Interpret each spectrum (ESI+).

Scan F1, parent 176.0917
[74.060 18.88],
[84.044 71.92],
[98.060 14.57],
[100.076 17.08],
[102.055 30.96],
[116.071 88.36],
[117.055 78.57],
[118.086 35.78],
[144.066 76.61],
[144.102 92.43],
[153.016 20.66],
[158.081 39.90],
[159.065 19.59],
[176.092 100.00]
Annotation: Likely formula C7H13NO4 ([M+H]+, ion C7H14NO4+). Class: Carboxylic acids and derivatives. (p = 0.93). Retention 4.9 min.
Peaks: 74.060 C3H8NO+; 84.044 C4H6NO+ loss of C3H8O3; 98.060 C5H8NO+ loss of C2H6O3; 100.076 C5H10NO+ loss of C2H4O3; 102.055 C4H8NO2+ loss of C3H6O2; 116.071 C5H10NO2+ loss of C2H4O2; 117.055 C5H9O3+ loss of C2H5NO; 118.086 C5H12NO2+ loss of C2H2O2; 144.066 C6H10NO3+ loss of CH4O; 158.081 C7H12NO3+ loss of H2O; 159.065 C7H11O4+ loss of NH3; 176.092 precursor

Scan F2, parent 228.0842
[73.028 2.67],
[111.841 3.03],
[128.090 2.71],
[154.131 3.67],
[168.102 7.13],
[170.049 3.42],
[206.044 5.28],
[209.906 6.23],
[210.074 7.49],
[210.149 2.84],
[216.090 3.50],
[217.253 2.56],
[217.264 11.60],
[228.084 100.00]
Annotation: Best ion formula, uncertain: C8H15NNaO5+. The call may need more than this one scan. Retention 5.3 min.

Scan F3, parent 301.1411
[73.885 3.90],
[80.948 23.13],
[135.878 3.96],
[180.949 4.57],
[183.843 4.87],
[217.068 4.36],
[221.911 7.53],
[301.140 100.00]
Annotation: Best ion formula, uncertain: C16H22NaO4+. Retention 5.3 min.

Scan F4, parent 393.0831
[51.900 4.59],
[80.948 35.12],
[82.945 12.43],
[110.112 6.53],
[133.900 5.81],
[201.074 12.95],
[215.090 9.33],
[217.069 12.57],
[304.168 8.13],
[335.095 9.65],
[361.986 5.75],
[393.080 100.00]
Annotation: Reads as metal adduct ion. (p = 0.55). Retention 5.4 min.

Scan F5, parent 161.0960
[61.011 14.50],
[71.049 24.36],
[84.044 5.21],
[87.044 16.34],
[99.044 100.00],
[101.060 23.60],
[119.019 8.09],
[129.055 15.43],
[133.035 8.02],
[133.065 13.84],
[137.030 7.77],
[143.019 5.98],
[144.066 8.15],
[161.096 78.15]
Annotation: Best ion formula, uncertain: C11H13O+. Possibly formed in the source. Retention 5.5 min.

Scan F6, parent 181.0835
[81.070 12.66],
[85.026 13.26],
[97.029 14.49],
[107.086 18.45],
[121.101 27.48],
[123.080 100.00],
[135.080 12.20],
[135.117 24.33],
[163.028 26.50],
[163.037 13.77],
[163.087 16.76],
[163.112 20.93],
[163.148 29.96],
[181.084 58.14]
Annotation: Best ion formula, uncertain: C8H14NaO3+. Another ion of the same compound would help confirm this. Retention 5.7 min.

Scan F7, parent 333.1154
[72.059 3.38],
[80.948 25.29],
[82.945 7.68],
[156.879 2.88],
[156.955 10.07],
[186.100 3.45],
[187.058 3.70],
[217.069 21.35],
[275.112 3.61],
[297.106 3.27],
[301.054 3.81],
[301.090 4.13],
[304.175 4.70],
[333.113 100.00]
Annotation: Mass differences fit CH4O to 301.090, C6H10O4 to 187.058. Retention 5.7 min.

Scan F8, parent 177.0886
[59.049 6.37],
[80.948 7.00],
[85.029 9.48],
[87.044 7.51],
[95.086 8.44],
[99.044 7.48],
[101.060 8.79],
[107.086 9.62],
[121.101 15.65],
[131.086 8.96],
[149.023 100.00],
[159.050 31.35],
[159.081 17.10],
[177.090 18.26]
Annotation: Ion formula C9H14NaO2+; adduct and structure open. Another ion of the same compound would help confirm this. Retention 5.8 min.

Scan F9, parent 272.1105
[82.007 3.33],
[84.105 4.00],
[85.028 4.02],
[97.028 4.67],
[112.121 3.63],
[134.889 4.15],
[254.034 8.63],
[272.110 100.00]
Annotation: Ion formula C10H19NNaO6+; adduct and structure open. Another ion of the same compound would help confirm this. Retention 5.9 min.

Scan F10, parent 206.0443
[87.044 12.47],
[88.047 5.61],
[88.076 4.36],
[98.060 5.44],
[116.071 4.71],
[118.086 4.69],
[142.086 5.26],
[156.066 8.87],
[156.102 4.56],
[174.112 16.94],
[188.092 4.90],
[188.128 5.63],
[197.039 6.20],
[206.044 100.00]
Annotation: By mass alone: 156.066 C7H10NO3+, 98.060 C5H8NO+, 87.044 C4H7O2+. Retention 6.0 min.

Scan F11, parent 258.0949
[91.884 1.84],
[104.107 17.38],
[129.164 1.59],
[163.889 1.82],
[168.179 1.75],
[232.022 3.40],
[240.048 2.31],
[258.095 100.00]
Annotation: [M+Na]+ of C9H17NO6; a weak lead is Methyl 2-acetamido-2-deoxy-glucopyranoside, COC1OC(CO)C(O)C(O)C1NC(C)=O or something close to it. Class: Organooxygen compounds. Another ion of the same compound would help confirm this. (p = 0.57). Retention 6.2 min.
Peaks: 104.107 C5H14NO+; 258.095 precursor

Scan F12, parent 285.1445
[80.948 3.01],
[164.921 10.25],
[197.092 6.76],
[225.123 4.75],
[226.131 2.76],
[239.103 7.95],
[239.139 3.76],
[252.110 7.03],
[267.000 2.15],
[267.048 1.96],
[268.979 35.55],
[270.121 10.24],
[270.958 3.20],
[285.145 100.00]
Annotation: Best ion formula, uncertain: C13H21N2O5+. Retention 6.2 min.

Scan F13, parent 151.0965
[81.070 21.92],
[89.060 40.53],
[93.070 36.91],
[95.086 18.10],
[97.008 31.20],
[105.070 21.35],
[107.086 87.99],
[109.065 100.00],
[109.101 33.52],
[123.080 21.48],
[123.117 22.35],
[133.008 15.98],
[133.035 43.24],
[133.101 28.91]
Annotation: Likely formula C6H14O4 ([M+H]+, ion C6H15O4+). Some main peaks are unassigned, so the spectrum may be mixed. Retention 6.4 min.

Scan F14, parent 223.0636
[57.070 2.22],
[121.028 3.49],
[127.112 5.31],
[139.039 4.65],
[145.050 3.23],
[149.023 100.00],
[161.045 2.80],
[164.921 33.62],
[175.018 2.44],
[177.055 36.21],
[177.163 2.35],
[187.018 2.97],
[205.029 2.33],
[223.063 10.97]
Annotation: Probably not a sample metabolite as such: calcium adduct ion, CaC10H15O3+. (p = 0.57). Retention 6.4 min.

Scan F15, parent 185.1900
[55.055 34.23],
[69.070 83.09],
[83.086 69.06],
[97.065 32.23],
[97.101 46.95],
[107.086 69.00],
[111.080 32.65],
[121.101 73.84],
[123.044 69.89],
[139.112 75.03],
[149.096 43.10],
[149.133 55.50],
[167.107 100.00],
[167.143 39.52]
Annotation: Likely formula C12H24O ([M+H]+, ion C12H25O+). Retention 6.4 min.

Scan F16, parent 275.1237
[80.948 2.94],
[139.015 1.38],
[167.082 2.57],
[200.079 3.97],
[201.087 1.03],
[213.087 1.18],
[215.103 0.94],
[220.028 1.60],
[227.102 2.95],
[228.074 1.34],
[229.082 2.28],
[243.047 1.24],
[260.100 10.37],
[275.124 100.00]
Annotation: Likely formula C11H18N2O6 ([M+H]+, ion C11H19N2O6+). Class: Carboxylic acids and derivatives. (p = 0.88). Retention 6.5 min.
Peaks: 167.082 C8H11N2O2+; 200.079 C8H12N2O4+•; 201.087 C8H13N2O4+ loss of C3H6O2; 213.087 C9H13N2O4+ loss of C2H6O2; 215.103 C9H15N2O4+ loss of C2H4O2; 227.102 C10H15N2O4+ loss of CH4O2; 228.074 C9H12N2O5+•; 229.082 C9H13N2O5+ loss of C2H6O; 260.100 C10H16N2O6+•; 275.124 precursor
Possible structures for C11H18N2O6 [M+H]+ (probability): Palythine-serine, COC1=C(NC(CO)C(=O)O)CC(O)(CO)CC1=N (0.30); COC1=C(NCO)CC(O)(CO)CC1=NCC(=O)O (in silico) (0.03); not listed (0.67)

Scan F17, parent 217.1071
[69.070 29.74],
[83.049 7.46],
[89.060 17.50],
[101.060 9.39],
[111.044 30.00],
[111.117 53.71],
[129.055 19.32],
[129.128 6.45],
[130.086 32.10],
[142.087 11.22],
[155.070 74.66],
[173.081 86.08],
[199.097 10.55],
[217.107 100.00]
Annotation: Likely formula C10H16O5 ([M+H]+, ion C10H17O5+). (p = 0.79). Retention 6.6 min.
Peaks: 69.070 C5H9+; 83.049 C5H7O+; 89.060 C4H9O2+; 101.060 C5H9O2+; 111.044 C6H7O2+; 111.117 C8H15+; 129.055 C6H9O3+ loss of C4H8O2; 129.128 C8H17O+ loss of C2O4; 155.070 C8H11O3+ loss of C2H6O2; 173.081 C8H13O4+ loss of C2H4O; 199.097 C10H15O4+ loss of H2O; 217.107 precursor
Possible structures (probability): Lactone G (AA-DEG), O=C1CCCCC(=O)OCCOCCO1 as [M+H]+ (0.47); bis(2-hydroxyethyl) hexanedioate, O=C(CCCCC(=O)OCCO)OCCO as [M+H-H2O]+ (0.08); not listed (0.45)

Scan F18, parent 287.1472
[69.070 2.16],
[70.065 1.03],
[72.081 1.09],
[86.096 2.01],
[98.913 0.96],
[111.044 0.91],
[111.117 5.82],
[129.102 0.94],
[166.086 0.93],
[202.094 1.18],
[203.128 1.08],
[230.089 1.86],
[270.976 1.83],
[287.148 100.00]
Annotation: By mass alone: 166.086 C9H12NO2+, 129.102 C6H13N2O+, 111.117 C8H15+, 111.044 C6H7O2+, 86.096 C5H12N+, 72.081 C4H10N+, 70.065 C4H8N+, 69.070 C5H9+. Retention 6.7 min.

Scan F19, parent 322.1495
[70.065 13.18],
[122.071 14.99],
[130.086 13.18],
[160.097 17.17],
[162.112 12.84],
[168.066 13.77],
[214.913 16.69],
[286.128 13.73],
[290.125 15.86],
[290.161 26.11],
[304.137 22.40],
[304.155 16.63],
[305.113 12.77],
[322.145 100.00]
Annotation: Best ion formula, uncertain: C13H24NO8+. The call may need more than this one scan. (p = 0.78). Retention 6.8 min.
Peaks: 70.065 C4H8N+; 130.086 C6H12NO2+; 160.097 C7H14NO3+; 162.112 C7H16NO3+; 168.066 C8H10NO3+; 286.128 C13H20NO6+ loss of 2 H2O

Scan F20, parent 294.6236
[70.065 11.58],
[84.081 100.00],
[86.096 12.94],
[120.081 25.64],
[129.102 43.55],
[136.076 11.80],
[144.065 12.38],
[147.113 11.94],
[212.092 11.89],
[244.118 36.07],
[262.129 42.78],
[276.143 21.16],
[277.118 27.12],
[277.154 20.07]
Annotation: By mass alone: 86.096 C5H12N+, 84.081 C5H10N+, 70.065 C4H8N+. Retention 6.8 min.

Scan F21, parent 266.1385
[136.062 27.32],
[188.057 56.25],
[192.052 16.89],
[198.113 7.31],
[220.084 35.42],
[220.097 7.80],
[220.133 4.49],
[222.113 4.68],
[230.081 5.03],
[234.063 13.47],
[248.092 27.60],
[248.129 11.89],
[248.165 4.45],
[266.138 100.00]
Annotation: Best ion formula, uncertain: C14H20NO4+. The call may need more than this one scan. Retention 7.1 min.

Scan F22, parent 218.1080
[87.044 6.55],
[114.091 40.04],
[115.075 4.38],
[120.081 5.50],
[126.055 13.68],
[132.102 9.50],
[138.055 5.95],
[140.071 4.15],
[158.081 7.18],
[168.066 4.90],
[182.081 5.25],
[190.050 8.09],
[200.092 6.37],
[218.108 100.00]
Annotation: Unknown. Retention 7.1 min.

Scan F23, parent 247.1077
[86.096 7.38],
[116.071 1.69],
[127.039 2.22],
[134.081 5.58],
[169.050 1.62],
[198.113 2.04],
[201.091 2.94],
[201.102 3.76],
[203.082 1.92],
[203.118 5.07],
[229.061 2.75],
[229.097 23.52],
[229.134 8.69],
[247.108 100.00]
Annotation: Likely formula C13H14N2O3 ([M+H]+, ion C13H15N2O3+). (p = 0.86). Retention 7.1 min.
Peaks: 116.071 C5H10NO2+; 127.039 C6H7O3+; 201.102 C12H13N2O+ loss of CH2O2; 203.082 C11H11N2O2+ loss of C2H4O; 203.118 C12H15N2O+ loss of CO2; 229.097 C13H13N2O2+ loss of H2O; 247.108 precursor

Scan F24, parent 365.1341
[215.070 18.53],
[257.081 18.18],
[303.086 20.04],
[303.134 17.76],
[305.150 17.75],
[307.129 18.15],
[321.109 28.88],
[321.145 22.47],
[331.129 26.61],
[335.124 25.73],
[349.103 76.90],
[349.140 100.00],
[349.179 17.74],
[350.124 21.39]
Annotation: Reads as metal adduct ion. (p = 0.63). Retention 7.3 min.

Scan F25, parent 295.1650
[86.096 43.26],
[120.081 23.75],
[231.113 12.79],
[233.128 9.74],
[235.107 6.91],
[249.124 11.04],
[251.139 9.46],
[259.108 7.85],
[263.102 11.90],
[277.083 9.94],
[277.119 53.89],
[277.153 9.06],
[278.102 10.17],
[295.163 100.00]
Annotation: Best ion formula, uncertain: C15H23N2O4+. Another ion of the same compound would help confirm this. (p = 0.63). Retention 7.3 min.
Peaks: 86.096 C5H12N+; 120.081 C8H10N+; 231.113 C13H15N2O2+ loss of C2H8O2; 233.128 C13H17N2O2+ loss of C2H6O2; 235.107 C12H15N2O3+ loss of C3H8O; 249.124 C13H17N2O3+ loss of C2H6O; 251.139 C13H19N2O3+ loss of C2H4O; 295.163 precursor

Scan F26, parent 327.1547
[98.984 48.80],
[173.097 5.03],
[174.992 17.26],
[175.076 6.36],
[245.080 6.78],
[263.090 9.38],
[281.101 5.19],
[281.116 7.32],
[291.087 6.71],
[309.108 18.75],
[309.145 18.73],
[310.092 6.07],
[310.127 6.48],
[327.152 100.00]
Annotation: Reads as metal adduct ion. (p = 0.63). Retention 7.3 min.

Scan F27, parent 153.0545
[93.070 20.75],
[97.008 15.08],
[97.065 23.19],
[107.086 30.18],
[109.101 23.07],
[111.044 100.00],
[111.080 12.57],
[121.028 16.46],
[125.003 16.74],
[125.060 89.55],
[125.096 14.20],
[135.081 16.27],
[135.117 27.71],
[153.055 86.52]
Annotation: Likely formula C8H8O3 ([M+H]+, ion C8H9O3+). (p = 0.75). Retention 7.3 min.
Peaks: 97.065 C6H9O+ loss of C2O2; 111.044 C6H7O2+ loss of C2H2O; 121.028 C7H5O2+ loss of CH4O; 125.060 C7H9O2+ loss of CO; 153.055 precursor

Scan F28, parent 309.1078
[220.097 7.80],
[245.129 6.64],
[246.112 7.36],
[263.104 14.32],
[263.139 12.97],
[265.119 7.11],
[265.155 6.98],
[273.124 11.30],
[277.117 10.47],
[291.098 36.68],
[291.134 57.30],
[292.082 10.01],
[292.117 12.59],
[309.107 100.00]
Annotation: Best ion formula, uncertain: C14H17N2O6+. Retention 7.3 min.

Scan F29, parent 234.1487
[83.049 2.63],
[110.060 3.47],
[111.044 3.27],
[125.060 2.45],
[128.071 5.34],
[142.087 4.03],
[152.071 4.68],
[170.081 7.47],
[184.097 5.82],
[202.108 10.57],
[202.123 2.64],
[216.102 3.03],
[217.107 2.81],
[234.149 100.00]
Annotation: Ion formula C14H20NO2+; adduct and structure open. Retention 7.4 min.

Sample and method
Listed for the study as a whole: Synechococcus, environmental samples
MS platform: Q Exactive HF
Preparation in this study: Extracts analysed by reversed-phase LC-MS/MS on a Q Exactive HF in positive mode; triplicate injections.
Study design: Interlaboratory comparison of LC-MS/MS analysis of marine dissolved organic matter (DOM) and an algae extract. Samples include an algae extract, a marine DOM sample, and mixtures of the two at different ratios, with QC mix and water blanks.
This injection: method: positive mode LC-MS/MS, Q Exactive HF
Data set: DOM Interlab-LCMS 2021 - Lab24
